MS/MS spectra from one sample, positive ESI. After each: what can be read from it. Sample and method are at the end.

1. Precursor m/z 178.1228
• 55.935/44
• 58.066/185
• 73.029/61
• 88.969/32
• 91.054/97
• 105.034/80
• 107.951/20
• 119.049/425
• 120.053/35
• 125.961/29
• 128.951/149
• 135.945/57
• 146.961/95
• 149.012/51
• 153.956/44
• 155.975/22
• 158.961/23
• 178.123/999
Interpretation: Ion C11H16NO+, likely [M]+ of C11H16NO; structure open. Confidence 0.83. tR 0.1 min.
Candidates for C11H16NO [M]+, with the chance of each: trimethyl(phenacyl)azanium, C[N+](C)(C)CC(=O)c1ccccc1 0.52; something else 0.48
Peak assignments: m/z 58.066 C3H8N+; m/z 91.054 C7H7+ (loss of C4H9NO); m/z 105.034 C7H5O+ (loss of C4H11N); m/z 119.049 C8H7O+ (loss of C3H9N); m/z 178.123 C11H16NO+ precursor

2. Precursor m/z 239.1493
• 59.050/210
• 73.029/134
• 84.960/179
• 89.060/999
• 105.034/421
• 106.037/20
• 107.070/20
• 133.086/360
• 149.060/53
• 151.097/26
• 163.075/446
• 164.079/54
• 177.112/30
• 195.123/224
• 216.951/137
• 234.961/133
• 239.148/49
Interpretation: Tentatively pentaethylene glycol, OCCOCCOCCOCCOCCO or a related isomer (C10H22O6, [M+H]+). Class: Organooxygen compounds. Confidence 0.63. tR 0.2 min.
Candidates for C10H22O6 [M+H]+, with the chance of each: pentaethylene glycol, OCCOCCOCCOCCOCCO 0.26; something else 0.74
Peak assignments: m/z 59.050 C3H7O+; m/z 73.029 C3H5O2+; m/z 89.060 C4H9O2+; m/z 105.034 C7H5O+; m/z 133.086 C6H13O3+; m/z 195.123 C8H19O5+ (loss of C2H4O); m/z 239.148 C10H23O6+ precursor

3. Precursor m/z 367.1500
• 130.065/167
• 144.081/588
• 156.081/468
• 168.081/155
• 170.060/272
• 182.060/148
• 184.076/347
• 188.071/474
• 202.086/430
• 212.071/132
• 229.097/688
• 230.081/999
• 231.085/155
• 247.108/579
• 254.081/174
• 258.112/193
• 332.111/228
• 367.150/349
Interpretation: Losses from the precursor: H2O + NH3 to 332.111. Candidate ion formulas, none certain: C17H23N2O7+ 0.81. If right, neutral C17H22N2O7, [M+H]+. Under C17H23N2O7+: main product ions: 332.111 C17H18NO6+, 258.112 C15H16NO3+, 254.081 C15H12NO3+, 247.108 C13H15N2O3+, 230.081 C13H12NO3+, 229.097 C13H13N2O2+, 202.086 C12H12NO2+, 188.071 C11H10NO2+, 184.076 C12H10NO+, 182.060 C12H8NO+, 170.060 C11H8NO+, 168.081 C12H10N+, 156.081 C11H10N+, 144.081 C10H10N+, 130.065 C9H8N+. tR 0.5 min.

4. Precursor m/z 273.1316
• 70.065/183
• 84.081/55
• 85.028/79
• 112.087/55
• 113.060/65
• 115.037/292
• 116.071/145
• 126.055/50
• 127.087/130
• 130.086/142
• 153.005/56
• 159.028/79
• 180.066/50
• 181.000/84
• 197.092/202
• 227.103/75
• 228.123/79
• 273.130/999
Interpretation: Fragments with one fitting formula: 116.071 C5H10NO2+, 85.028 C4H5O2+, 84.081 C5H10N+, 70.065 C4H8N+. tR 0.6 min.

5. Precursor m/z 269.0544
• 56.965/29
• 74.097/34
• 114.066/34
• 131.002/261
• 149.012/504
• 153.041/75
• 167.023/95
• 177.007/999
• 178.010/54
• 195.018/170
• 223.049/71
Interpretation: Reads as metal adduct ion. Confidence 0.77. tR 0.6 min.

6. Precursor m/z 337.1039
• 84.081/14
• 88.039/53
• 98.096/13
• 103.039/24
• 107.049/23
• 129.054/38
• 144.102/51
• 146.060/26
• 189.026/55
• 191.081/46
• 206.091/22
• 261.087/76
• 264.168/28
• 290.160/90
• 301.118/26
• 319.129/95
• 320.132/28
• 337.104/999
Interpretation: Fragments with one fitting formula: 103.039 C4H7O3+, 98.096 C6H12N+, 88.039 C3H6NO2+, 84.081 C5H10N+. tR 0.7 min.

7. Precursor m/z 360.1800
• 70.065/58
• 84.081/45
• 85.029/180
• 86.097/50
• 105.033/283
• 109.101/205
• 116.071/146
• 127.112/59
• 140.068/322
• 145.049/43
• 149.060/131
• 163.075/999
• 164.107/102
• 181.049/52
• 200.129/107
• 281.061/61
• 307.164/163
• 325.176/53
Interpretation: Ion formula probably C20H26NO5+. Confidence 0.59. tR 0.7 min.
Peak assignments: m/z 70.065 C4H8N+; m/z 84.081 C5H10N+; m/z 85.029 C4H5O2+; m/z 86.097 C5H12N+; m/z 105.033 C7H5O+; m/z 109.101 C8H13+; m/z 116.071 C5H10NO2+; m/z 127.112 C8H15O+; m/z 145.049 C6H9O4+; m/z 149.060 C9H9O2+; m/z 163.075 C10H11O2+; m/z 164.107 C10H14NO+; m/z 181.049 C9H9O4+; m/z 200.129 C10H18NO3+

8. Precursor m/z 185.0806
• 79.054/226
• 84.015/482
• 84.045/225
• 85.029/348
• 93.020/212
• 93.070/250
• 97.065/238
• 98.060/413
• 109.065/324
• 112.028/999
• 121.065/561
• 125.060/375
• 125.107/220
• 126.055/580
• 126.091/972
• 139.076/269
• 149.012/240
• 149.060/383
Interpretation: Ion formula probably C9H13O4+. Some main peaks are unassigned, so the spectrum may be mixed. tR 0.8 min.

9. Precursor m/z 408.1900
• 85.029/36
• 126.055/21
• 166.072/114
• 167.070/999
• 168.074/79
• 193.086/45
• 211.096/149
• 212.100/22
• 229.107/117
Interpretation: Tentatively COc1cc(CC(O)CO)cc(OC)c1OC1OC(CO)C(O)C(O)C1O or a related isomer (C17H26O10, [M+NH4]+). Confidence 0.53. tR 0.8 min.
Candidates for C17H26O10 [M+NH4]+, with the chance of each: COc1cc(CC(O)CO)cc(OC)c1OC1OC(CO)C(O)C(O)C1O 0.53; Todatriol glucoside, COc1cc(CC(O)COC2OC(CO)C(O)C(O)C2O)cc(O)c1OC 0.10; COc1cc(CC(O)COC2OC(CO)C(O)C(O)C2O)cc(OC)c1O 0.06; something else 0.31
Peak assignments: m/z 166.072 C5H12NO5+; m/z 167.070 C9H11O3+; m/z 193.086 C11H13O3+; m/z 211.096 C11H15O4+; m/z 229.107 C11H17O5+

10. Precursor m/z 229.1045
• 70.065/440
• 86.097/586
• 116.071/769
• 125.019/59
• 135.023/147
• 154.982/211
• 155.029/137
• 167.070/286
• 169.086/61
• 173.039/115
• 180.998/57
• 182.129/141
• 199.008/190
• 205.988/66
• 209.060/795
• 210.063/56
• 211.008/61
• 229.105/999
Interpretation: Fragments with one fitting formula: 86.097 C5H12N+, 70.065 C4H8N+. tR 0.8 min.

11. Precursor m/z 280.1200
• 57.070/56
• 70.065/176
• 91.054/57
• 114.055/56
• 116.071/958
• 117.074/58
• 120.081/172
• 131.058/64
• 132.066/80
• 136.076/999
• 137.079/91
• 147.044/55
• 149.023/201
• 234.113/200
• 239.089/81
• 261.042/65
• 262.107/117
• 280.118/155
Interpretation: Ion C14H18NO5+, likely [M+H]+ of C14H17NO5; structure open. Class: Carboxylic acids and derivatives. Confidence 0.77. tR 0.8 min.
Peak assignments: m/z 57.070 C4H9+; m/z 70.065 C4H8N+; m/z 91.054 C7H7+; m/z 114.055 C5H8NO2+; m/z 116.071 C5H10NO2+; m/z 120.081 C8H10N+; m/z 132.066 C5H10NO3+; m/z 136.076 C8H10NO+; m/z 147.044 C9H7O2+; m/z 149.023 C8H5O3+; m/z 234.113 C13H16NO3+ (loss of CH2O2); m/z 262.107 C14H16NO4+ (loss of H2O); m/z 280.118 C14H18NO5+ precursor

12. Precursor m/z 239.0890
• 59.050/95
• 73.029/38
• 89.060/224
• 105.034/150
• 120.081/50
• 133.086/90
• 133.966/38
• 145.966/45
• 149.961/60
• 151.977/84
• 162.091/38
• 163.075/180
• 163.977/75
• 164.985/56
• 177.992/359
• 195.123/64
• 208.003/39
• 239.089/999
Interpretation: Fragments with one fitting formula: 120.081 C8H10N+, 89.060 C4H9O2+, 73.029 C3H5O2+, 59.050 C3H7O+. tR 0.9 min.

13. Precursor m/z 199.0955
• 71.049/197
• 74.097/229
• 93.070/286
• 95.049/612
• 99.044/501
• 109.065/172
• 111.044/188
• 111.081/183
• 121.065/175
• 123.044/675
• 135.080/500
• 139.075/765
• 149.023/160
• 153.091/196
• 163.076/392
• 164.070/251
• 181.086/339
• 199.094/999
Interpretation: Losses from the precursor: H2O to 181.086, CH2O2 to 153.091, C2H4O2 to 139.075, CH2O2 + H2O to 135.080. Fragments with one fitting formula: 93.070 C7H9+. tR 0.9 min.

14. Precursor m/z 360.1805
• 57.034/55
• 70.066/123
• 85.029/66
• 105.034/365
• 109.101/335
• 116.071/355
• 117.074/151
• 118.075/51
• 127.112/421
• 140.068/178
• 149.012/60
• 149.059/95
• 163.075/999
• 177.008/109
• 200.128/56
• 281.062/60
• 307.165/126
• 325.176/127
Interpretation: Ion formula probably C20H26NO5+. Confidence 0.59. tR 0.9 min.
Candidates for C20H22O5 [M+NH4]+, with the chance of each: Di(propylene glycol) dibenzoate, CC(COCC(C)OC(=O)c1ccccc1)OC(=O)c1ccccc1 0.20; 2-(2-benzoyloxypropoxy)propyl benzoate, CC(COC(=O)c1ccccc1)OCC(C)OC(=O)c1ccccc1 0.03; something else 0.77
Peak assignments: m/z 57.034 C3H5O+; m/z 70.066 C4H8N+; m/z 85.029 C4H5O2+; m/z 105.034 C7H5O+; m/z 109.101 C8H13+; m/z 116.071 C5H10NO2+; m/z 127.112 C8H15O+; m/z 149.059 C9H9O2+; m/z 163.075 C10H11O2+; m/z 200.128 C10H18NO3+

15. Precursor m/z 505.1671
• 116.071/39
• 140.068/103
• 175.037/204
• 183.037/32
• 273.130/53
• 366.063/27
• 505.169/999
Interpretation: Ion C23H30NaO11+, likely [M+Na]+ of C23H30O11; structure open. This scan alone may not settle the call. Confidence 0.79. tR 0.9 min.
Candidates for C23H30O11 [M+Na]+, with the chance of each: COc1cc(C(CO)C(O)c2ccc(OC3OC(CO)C(O)C(O)C3O)c(OC)c2)ccc1O 0.12; something else 0.88
Peak assignments: m/z 175.037 C8H8NaO3+; m/z 273.130 C11H22NaO6+; m/z 505.169 C23H30NaO11+ precursor

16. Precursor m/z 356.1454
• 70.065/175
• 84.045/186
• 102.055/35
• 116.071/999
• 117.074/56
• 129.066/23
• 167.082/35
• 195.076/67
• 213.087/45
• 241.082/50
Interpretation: Ion C15H22N3O7+, likely [M+H]+ of C15H21N3O7; structure open. Confidence 0.73. tR 0.9 min.
Candidates, with the chance of each: Glu-Glu-Pro, NC(CCC(=O)O)C(=O)NC(CCC(=O)O)C(=O)N1CCCC1C(=O)O as [M+H-H2O]+ 0.18; O=C(O)CCC(NC(=O)C1CCC(=O)N1)C(=O)N1CCCC1C(=O)O as [M+H]+ (in silico) 0.13; something else 0.69
Peak assignments: m/z 70.065 C4H8N+; m/z 84.045 C4H6NO+; m/z 116.071 C5H10NO2+; m/z 195.076 C9H11N2O3+; m/z 213.087 C9H13N2O4+; m/z 241.082 C10H13N2O5+

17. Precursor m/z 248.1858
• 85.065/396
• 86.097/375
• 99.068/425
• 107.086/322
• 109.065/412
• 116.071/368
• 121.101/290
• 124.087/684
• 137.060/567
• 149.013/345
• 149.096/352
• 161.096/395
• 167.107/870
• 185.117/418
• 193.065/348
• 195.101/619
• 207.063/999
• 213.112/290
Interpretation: Composition C12H26NO4+; not identified further. Confidence 0.95. tR 1.0 min.
Peak assignments: m/z 85.065 C5H9O+; m/z 107.086 C8H11+; m/z 109.065 C7H9O+; m/z 121.101 C9H13+; m/z 149.096 C10H13O+ (loss of C2H13NO3); m/z 167.107 C10H15O2+ (loss of C2H11NO2); m/z 185.117 C10H17O3+ (loss of C2H9NO)

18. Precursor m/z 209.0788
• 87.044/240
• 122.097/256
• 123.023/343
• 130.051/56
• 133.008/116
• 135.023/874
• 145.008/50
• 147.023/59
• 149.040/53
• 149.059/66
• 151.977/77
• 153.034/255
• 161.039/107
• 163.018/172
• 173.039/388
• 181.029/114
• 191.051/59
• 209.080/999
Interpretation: Ion formula probably C9H14NaO4+. Another ion of the same compound would help confirm this. tR 1.0 min.

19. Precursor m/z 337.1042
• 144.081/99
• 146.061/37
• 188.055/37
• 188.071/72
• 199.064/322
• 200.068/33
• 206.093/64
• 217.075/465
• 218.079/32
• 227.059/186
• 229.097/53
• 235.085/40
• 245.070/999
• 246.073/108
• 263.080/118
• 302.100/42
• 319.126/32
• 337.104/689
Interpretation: Ion formula probably C18H18NaO5+. This scan alone may not settle the call. Some main peaks are unassigned, so the spectrum may be mixed. tR 1.0 min.

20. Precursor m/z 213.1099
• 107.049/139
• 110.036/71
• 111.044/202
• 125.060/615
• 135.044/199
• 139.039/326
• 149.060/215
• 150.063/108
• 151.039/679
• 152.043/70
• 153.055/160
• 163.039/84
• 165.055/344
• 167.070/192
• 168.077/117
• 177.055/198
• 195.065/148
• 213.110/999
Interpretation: Ion formula probably C9H18NaO4+. The call may need more than this one scan. Some main peaks are unassigned, so the spectrum may be mixed. tR 1.1 min.

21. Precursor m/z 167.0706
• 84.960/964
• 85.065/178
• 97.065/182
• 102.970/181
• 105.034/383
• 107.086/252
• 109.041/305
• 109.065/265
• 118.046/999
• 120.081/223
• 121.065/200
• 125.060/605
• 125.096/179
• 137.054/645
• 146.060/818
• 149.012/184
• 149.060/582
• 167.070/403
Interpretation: Losses from the precursor: H2O to 149.060, C2H2O to 125.060, CH2O2 to 121.065. Fragments with one fitting formula: 107.086 C8H11+. tR 1.1 min.

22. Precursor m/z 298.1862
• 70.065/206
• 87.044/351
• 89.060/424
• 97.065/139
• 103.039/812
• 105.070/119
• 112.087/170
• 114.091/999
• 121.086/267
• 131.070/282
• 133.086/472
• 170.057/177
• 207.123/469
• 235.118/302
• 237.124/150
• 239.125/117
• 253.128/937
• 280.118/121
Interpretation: Composition C12H28NO7+; not identified further. This scan alone may not settle the call. Confidence 0.92. tR 1.1 min.
Peak assignments: m/z 87.044 C4H7O2+; m/z 89.060 C4H9O2+; m/z 97.065 C6H9O+; m/z 103.039 C4H7O3+; m/z 105.070 C8H9+; m/z 121.086 C5H13O3+; m/z 131.070 C6H11O3+; m/z 133.086 C6H13O3+; m/z 207.123 C9H19O5+ (loss of C3H9NO2); m/z 235.118 C10H19O6+ (loss of C2H9NO); m/z 253.128 C10H21O7+ (loss of C2H7N)

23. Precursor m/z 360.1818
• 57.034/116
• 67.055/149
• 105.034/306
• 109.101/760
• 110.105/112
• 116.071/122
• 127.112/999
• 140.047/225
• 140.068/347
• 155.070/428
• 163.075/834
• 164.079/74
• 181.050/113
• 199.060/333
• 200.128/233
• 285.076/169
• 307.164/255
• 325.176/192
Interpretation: Ion formula probably C20H26NO5+. This scan alone may not settle the call. Confidence 0.88. tR 1.1 min.
Peak assignments: m/z 57.034 C3H5O+; m/z 67.055 C5H7+; m/z 105.034 C7H5O+; m/z 109.101 C8H13+; m/z 116.071 C5H10NO2+; m/z 127.112 C8H15O+; m/z 155.070 C8H11O3+; m/z 163.075 C10H11O2+; m/z 181.050 C9H9O4+; m/z 199.060 C9H11O5+; m/z 200.128 C10H18NO3+

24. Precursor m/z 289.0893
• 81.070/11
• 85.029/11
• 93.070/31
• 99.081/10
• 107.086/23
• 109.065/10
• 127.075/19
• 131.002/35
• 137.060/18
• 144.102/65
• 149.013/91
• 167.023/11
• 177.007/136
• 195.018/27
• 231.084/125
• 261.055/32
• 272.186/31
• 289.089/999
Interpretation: Ion formula probably C12H17O8+. This scan alone may not settle the call. tR 1.1 min.

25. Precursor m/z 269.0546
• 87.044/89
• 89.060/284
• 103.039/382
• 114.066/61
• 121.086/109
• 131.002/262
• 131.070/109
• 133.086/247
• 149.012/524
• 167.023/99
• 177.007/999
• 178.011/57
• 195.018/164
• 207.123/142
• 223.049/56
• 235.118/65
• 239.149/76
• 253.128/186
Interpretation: Reads as metal adduct ion. Confidence 0.77. tR 1.1 min.

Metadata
Sample origin: Homo sapiens
MS platform: Q Exactive
Method: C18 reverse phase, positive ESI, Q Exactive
Extract: ethanol-water (9:1)
Material: feces
Time: day 5
Accession: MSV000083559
